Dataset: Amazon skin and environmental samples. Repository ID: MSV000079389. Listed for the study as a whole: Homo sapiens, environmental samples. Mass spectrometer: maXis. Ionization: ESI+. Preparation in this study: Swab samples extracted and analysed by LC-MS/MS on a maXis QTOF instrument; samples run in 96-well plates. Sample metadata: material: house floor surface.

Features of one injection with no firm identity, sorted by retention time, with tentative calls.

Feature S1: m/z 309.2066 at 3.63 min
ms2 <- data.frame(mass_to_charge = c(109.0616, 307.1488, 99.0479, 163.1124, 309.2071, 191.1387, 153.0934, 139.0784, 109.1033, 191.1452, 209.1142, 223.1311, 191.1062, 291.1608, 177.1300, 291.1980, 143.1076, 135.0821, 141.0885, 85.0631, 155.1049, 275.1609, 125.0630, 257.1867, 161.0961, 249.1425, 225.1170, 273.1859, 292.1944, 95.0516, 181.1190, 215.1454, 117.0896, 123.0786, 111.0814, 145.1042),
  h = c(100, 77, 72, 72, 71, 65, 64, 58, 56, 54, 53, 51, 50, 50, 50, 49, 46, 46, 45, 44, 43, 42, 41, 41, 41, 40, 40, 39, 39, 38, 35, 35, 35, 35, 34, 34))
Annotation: Best ion formula, uncertain: C18H29O4+. Much of the strong signal is not assigned to this ion.

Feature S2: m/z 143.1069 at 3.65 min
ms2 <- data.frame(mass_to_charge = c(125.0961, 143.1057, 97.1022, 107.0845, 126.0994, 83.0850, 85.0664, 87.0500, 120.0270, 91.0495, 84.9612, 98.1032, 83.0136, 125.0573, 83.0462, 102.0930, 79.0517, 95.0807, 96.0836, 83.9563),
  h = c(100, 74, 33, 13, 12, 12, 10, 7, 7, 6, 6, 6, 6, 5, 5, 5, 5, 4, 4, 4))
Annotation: Ion C8H15O2+, likely [M+H]+ of C8H14O2; structure open. A better scan would help confirm this.
Candidates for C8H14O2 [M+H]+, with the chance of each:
- 9% gamma-Octanolactone, CCCCC1CCC(=O)O1
- 4% 3,6-Octanedione, CCC(=O)CCC(=O)CC
- 3% 6-methylheptane-2,5-dione, CC(=O)CCC(=O)C(C)C
- 3% 3-methylheptane-2,6-dione, CC(=O)CCC(C)C(C)=O
- 3% 2,5-Octanedione, CCCC(=O)CCC(C)=O
- 78% none of these
Peak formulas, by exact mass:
- 143.1057: C8H15O2+ (precursor)
- 125.0961: C8H13O+ loss of H2O
- 107.0845: C8H11+ loss of 2 H2O
- 97.1022: C7H13+ loss of CH2O2
- 83.0850: C6H11+ loss of C2H4O2

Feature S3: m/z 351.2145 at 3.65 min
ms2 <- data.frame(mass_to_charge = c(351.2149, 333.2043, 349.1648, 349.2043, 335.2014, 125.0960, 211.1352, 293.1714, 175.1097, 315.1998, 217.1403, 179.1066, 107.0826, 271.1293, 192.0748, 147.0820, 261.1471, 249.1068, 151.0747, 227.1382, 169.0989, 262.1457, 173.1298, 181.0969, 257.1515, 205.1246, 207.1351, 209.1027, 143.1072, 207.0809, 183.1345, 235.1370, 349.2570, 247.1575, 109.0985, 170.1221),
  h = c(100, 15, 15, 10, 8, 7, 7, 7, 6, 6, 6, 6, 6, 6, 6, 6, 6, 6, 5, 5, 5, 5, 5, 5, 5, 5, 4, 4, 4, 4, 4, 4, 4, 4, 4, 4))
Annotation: Best ion formula, uncertain: C20H31O5+. A better scan would help confirm this.

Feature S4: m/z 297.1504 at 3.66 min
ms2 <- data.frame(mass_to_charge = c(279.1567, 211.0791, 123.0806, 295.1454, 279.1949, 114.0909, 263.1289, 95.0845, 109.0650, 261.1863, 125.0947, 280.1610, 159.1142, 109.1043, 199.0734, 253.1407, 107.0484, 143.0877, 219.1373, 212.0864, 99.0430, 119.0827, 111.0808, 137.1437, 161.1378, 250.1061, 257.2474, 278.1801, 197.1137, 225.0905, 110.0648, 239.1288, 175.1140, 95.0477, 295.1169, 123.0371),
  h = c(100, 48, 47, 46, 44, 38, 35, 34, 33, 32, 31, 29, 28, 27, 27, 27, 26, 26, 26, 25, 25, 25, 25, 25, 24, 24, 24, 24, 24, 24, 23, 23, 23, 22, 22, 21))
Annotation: Best ion formula, uncertain: C19H21O3+. A better scan would help confirm this. Much of the strong signal is not assigned to this ion.

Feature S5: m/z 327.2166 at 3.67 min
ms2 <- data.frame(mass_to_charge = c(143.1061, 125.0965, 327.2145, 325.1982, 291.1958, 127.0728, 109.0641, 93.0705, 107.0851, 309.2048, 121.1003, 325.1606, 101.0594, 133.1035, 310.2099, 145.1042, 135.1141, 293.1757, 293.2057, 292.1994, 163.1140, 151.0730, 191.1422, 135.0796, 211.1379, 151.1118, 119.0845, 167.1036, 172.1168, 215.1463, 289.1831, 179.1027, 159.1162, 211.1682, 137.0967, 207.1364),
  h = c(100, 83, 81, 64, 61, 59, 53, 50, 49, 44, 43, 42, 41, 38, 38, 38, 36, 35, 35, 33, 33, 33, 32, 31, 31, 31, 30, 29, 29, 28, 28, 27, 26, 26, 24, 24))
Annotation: Best ion formula, uncertain: C18H31O5+.
Candidates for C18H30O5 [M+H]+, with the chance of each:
- 17% CC1CCC2C(C)C(CCCO)OC3OC4(C)CCC1C32OO4
- 83% none of these
Peak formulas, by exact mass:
- 327.2145: C18H31O5+ (precursor)
- 309.2048: C18H29O4+ loss of H2O
- 293.1757: C17H25O4+ loss of CH6O
- 291.1958: C18H27O3+ loss of 2 H2O
- 211.1682: C13H23O2+
- 191.1422: C13H19O+
- 159.1162: C12H15+
- 151.1118: C10H15O+
- 143.1061: C8H15O2+
- 137.0967: C9H13O+
- 135.0796: C9H11O+
- 125.0965: C8H13O+
- 121.1003: C9H13+
- 119.0845: C9H11+
- 109.0641: C7H9O+
- 107.0851: C8H11+
- 101.0594: C5H9O2+
- 93.0705: C7H9+

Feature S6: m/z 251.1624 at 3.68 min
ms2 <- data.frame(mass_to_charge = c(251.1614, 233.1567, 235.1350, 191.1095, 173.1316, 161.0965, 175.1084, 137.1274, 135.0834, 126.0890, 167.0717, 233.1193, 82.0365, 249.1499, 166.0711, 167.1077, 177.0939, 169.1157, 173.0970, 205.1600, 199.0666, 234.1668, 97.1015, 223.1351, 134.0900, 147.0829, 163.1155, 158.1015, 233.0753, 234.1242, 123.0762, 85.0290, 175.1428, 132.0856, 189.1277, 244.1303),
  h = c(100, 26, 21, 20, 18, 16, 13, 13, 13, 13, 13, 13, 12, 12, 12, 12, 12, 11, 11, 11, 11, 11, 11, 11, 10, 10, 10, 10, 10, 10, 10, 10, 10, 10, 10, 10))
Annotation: Best ion formula, uncertain: C13H24NaO3+. A better scan would help confirm this.

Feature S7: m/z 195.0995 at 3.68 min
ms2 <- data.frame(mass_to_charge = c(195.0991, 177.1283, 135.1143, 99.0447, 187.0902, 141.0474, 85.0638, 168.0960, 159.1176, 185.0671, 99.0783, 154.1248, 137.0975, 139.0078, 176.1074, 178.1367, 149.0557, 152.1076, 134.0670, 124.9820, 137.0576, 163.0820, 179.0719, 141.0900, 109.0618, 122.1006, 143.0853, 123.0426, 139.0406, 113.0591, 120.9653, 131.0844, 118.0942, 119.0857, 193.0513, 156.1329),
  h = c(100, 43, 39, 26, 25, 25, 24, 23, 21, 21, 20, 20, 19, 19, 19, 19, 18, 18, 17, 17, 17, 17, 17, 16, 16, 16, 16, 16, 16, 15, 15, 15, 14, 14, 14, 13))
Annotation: Best ion formula, uncertain: C9H16NaO3+. A better scan would help confirm this.

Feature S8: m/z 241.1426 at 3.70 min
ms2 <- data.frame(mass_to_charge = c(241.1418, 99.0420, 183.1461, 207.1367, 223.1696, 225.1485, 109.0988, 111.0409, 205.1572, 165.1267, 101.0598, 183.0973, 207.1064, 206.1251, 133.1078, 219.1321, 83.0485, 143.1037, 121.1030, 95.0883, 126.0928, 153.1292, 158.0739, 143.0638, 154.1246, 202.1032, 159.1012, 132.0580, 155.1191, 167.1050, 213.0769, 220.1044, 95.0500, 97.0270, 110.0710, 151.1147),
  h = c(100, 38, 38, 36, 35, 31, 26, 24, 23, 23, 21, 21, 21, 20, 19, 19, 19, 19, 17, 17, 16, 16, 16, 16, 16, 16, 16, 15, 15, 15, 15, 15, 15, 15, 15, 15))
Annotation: Best ion formula, uncertain: C13H21O4+. A better scan would help confirm this. Much of the strong signal is not assigned to this ion.

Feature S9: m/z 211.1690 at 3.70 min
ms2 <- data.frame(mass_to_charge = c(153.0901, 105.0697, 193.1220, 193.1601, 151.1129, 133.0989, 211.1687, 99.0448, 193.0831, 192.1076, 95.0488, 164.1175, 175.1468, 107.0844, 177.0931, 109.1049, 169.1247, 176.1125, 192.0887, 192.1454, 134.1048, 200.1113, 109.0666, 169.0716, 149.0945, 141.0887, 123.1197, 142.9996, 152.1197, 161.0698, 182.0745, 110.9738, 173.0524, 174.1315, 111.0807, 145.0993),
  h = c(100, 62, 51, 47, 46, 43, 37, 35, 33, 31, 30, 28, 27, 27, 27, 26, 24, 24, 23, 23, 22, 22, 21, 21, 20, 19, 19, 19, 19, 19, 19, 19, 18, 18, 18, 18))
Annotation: Ion formula C13H23O2+; adduct and structure open. Much of the strong signal is not assigned to this ion.

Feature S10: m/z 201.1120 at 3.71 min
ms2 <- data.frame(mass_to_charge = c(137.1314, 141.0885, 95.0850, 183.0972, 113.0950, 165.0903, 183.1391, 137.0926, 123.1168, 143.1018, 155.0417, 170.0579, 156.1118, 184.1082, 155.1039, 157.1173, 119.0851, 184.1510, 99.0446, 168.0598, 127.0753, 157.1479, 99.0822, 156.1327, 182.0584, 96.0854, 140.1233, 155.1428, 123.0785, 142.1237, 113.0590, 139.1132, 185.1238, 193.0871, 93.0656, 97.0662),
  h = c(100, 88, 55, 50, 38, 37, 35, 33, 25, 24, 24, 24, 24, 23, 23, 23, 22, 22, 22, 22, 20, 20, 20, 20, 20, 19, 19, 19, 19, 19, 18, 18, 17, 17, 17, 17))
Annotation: Mass differences fit 2 H2O to 165.0903. Fragments with one fitting formula: 123.1168 C9H15+, 99.0446 C5H7O2+, 95.0850 C7H11+.

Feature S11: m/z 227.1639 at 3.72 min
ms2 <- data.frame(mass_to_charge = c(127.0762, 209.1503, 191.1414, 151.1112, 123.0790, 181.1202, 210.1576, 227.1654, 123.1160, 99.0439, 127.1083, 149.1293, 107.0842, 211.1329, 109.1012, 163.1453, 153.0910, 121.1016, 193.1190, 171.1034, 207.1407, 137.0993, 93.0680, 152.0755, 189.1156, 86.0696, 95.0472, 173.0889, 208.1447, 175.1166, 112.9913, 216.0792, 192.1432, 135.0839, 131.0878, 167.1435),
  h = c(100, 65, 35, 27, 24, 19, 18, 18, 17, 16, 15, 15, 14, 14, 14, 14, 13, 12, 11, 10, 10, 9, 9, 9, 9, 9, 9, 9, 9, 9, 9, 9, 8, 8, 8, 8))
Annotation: Ion formula C13H23O3+; adduct and structure open.

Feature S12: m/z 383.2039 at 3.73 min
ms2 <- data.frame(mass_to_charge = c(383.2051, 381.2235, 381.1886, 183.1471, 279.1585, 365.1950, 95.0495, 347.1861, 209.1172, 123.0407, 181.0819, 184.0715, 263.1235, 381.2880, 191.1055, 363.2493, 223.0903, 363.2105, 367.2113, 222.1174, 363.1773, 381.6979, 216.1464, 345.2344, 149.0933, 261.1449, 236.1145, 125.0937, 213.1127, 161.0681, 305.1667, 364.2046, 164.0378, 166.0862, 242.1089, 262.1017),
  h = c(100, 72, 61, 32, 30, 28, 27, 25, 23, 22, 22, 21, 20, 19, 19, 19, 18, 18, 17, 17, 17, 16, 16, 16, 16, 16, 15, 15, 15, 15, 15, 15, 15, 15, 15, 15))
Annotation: Best ion formula, uncertain: C18H32NaO7+. The call may need more than this one scan.

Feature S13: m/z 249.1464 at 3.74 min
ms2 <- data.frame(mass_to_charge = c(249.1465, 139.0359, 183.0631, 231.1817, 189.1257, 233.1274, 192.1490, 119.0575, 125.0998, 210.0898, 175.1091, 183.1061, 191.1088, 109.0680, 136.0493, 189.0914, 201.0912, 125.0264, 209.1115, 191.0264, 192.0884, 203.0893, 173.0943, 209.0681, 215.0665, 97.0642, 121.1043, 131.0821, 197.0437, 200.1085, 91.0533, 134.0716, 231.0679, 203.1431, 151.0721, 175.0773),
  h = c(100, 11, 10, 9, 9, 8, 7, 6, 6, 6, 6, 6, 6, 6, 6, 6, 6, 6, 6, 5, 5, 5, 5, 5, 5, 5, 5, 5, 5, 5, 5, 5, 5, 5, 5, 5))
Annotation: [M+Na]+ of C13H22O3; best candidate, uncertain: Methyl dihydrojasmonate, CCCCCC1C(=O)CCC1CC(=O)OC.

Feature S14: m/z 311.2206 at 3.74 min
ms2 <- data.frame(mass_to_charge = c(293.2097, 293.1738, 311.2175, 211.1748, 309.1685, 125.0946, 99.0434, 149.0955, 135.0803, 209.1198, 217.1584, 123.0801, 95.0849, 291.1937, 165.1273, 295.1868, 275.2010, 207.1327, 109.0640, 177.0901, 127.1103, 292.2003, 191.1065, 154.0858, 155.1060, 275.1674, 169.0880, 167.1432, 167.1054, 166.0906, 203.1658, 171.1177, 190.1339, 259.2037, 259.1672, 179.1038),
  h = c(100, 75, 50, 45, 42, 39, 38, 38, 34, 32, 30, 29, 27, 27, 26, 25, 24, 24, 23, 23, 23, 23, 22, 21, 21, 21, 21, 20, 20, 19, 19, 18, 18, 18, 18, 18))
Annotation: Ion formula C18H31O4+; adduct and structure open. A better scan would help confirm this.

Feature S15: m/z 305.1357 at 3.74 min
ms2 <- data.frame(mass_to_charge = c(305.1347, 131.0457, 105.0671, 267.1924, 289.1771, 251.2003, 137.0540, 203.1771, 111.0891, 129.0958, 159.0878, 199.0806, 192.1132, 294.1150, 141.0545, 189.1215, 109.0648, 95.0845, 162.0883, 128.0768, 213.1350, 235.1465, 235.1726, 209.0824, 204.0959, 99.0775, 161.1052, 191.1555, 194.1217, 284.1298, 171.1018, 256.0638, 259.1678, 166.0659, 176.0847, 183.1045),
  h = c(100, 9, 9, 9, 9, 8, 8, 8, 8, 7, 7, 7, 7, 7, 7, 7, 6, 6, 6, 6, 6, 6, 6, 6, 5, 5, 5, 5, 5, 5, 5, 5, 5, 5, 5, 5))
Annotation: Best ion formula, uncertain: C15H22NaO5+. A better scan would help confirm this.

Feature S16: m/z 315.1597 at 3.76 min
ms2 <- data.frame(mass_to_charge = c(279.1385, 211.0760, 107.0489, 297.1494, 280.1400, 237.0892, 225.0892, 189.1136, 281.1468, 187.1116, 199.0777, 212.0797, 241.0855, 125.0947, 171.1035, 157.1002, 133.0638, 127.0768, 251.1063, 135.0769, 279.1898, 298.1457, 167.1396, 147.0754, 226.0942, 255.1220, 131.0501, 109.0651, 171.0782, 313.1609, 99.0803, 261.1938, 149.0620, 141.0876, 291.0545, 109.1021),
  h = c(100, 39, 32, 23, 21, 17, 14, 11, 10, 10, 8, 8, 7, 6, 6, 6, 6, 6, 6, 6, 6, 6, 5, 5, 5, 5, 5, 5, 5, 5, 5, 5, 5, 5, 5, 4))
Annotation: Tentatively Oc1ccc2cc1Oc1ccc(cc1)CCC(O)CC(O)CC2 or a related isomer (C19H22O4, [M+H]+).
Candidates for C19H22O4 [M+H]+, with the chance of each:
- 30% Oc1ccc2cc1Oc1ccc(cc1)CCC(O)CC(O)CC2
- 17% Oc1ccc2cc1-c1cc(ccc1O)CCC(O)CC(O)CC2
- 4% Oc1ccc2cc1Oc1ccc(cc1)C(O)CCCC(O)CC2
- 49% none of these
Peak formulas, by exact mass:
- 297.1494: C19H21O3+ loss of H2O
- 279.1385: C19H19O2+ loss of 2 H2O
- 251.1063: C17H15O2+ loss of C2H8O2
- 241.0855: C15H13O3+ loss of C4H10O
- 211.0760: C14H11O2+
- 187.1116: C13H15O+
- 157.1002: C12H13+
- 133.0638: C9H9O+
- 131.0501: C9H7O+
- 109.1021: C8H13+
- 109.0651: C7H9O+
- 107.0489: C7H7O+
- 99.0803: C6H11O+
